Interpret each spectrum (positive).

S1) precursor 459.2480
45.0451 100
119.0867 22
135.0788 20 C7H9N3+•
89.0597 11
459.2438 9
394.8737 8
175.1111 7 C12H15O+
Annotation: Tentative composition C26H31N6O2+. This spectrum alone may not be enough to confirm it. Elutes at 3287 s.

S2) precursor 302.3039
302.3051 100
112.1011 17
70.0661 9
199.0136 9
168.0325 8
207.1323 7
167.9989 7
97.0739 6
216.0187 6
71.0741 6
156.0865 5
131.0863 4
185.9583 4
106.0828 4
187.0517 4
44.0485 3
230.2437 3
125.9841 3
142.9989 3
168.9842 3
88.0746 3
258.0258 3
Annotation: Tentative composition C18H40NO2+. Elutes at 3281 s.

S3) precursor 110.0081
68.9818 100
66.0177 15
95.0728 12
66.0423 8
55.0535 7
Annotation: Losses from the precursor: CO2 to 66.0177. Elutes at 3308 s.

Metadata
Species: Homo sapiens
Instrument: 6545 Q-TOF LC/MS
Dose: 12 uL injection
Dataset: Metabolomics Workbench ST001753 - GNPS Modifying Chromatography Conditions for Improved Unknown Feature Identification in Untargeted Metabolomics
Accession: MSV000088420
